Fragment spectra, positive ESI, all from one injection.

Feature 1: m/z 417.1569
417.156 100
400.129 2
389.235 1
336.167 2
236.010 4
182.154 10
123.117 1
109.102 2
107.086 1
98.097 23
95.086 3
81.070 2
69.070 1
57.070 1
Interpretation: Low-mass fragments fit 123.117 C9H15+, 109.102 C8H13+, 107.086 C8H11+, 98.097 C6H12N+, 95.086 C7H11+, 81.070 C6H9+, 69.070 C5H9+. No formula scored well. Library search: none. RT = 7.8 min

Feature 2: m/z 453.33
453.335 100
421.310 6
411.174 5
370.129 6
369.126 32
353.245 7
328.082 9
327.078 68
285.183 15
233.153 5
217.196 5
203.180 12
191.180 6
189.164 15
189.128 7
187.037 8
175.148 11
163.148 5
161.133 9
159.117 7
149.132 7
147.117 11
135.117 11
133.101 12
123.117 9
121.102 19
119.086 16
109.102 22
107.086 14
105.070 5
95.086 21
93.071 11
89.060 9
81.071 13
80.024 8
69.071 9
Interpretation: Low-mass fragments fit 163.148 C12H19+, 161.133 C12H17+, 159.117 C12H15+, 149.132 C11H17+, 147.117 C11H15+, 135.117 C10H15+, 133.101 C10H13+, 123.117 C9H15+, 119.086 C9H11+, 109.102 C8H13+, 107.086 C8H11+, 105.070 C8H9+, 95.086 C7H11+, 93.071 C7H9+, 89.060 C4H9O2+, 81.071 C6H9+, 80.024 C3H2N3+, 69.071 C5H9+. No formula scored well. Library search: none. RT = 7.8 min

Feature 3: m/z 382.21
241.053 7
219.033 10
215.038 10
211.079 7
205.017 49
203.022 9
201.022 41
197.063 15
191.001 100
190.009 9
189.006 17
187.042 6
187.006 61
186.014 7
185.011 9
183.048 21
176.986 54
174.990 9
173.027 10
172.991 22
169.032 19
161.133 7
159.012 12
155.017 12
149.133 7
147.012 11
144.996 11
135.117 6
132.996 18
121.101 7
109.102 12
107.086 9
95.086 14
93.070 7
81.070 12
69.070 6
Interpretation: Probably not a sample metabolite as such: calcium adduct ion, CaC13H34N4O6+. RT = 7.8 min

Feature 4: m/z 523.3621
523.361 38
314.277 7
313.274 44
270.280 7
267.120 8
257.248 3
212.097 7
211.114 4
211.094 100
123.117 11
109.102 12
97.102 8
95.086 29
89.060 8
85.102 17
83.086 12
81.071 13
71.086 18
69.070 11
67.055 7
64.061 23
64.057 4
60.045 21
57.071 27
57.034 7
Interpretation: Low-mass fragments fit 123.117 C9H15+, 109.102 C8H13+, 97.102 C7H13+, 95.086 C7H11+, 89.060 C4H9O2+, 85.102 C6H13+, 83.086 C6H11+, 81.071 C6H9+, 71.086 C5H11+, 69.070 C5H9+, 67.055 C5H7+, 57.034 C3H5O+. No formula scored well. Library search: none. RT = 7.8 min

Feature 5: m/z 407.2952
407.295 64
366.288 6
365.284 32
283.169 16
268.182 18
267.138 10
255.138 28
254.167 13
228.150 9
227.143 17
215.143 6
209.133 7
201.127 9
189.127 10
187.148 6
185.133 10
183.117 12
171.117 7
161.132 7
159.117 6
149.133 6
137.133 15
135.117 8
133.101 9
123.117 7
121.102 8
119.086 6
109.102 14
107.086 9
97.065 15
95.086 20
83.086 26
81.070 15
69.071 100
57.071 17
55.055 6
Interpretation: Low-mass fragments fit 171.117 C13H15+, 161.132 C12H17+, 159.117 C12H15+, 149.133 C11H17+, 137.133 C10H17+, 135.117 C10H15+, 133.101 C10H13+, 123.117 C9H15+, 119.086 C9H11+, 109.102 C8H13+, 107.086 C8H11+, 97.065 C6H9O+, 95.086 C7H11+, 83.086 C6H11+, 81.070 C6H9+, 69.071 C5H9+. No formula scored well. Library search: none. RT = 7.8 min

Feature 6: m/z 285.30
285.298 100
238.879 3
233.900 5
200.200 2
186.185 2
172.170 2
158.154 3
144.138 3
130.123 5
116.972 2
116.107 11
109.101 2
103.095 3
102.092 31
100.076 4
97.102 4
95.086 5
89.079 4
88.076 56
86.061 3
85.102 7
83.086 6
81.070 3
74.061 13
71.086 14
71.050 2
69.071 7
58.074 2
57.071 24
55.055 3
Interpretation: Low-mass fragments fit 85.102 C6H13+, 83.086 C6H11+, 81.070 C6H9+, 74.061 C3H8NO+, 71.086 C5H11+, 69.071 C5H9+. No formula scored well. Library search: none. RT = 7.8 min

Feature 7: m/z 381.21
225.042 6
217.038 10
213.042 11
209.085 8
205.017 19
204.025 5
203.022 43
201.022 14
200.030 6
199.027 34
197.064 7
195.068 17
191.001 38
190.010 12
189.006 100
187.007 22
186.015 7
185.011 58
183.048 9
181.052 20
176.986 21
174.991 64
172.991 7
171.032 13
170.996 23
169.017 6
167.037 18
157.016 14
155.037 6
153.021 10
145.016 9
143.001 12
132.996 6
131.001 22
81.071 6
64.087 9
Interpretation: Probably not a sample metabolite as such: calcium adduct ion, CaC15H37N2O4S+. RT = 7.8 min

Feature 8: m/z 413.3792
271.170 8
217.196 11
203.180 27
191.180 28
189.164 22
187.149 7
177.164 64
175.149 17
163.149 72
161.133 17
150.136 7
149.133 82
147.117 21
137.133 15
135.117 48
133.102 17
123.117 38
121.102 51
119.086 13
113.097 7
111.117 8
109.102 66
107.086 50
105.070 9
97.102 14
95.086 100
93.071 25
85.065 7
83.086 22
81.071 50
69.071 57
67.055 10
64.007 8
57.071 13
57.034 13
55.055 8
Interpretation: Low-mass fragments fit 163.149 C12H19+, 161.133 C12H17+, 149.133 C11H17+, 147.117 C11H15+, 137.133 C10H17+, 135.117 C10H15+, 133.102 C10H13+, 123.117 C9H15+, 119.086 C9H11+, 113.097 C7H13O+, 111.117 C8H15+, 109.102 C8H13+, 107.086 C8H11+, 105.070 C8H9+, 97.102 C7H13+, 95.086 C7H11+, 93.071 C7H9+, 85.065 C5H9O+. No formula scored well. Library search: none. RT = 7.8 min

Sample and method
Organism: Euphorbiaceae
MS platform: Q-Exactive Plus
Preparation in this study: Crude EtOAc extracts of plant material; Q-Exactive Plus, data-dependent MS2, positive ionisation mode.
Extract: ethyl acetate
Setting: New Caledonia
Method: Q-Exactive Plus, ddMS2, positive mode
Material: plant crude extract
Study: New Caledonian Euphorbiaceae part1
Keywords: euphorbiaceae, new-caledonia
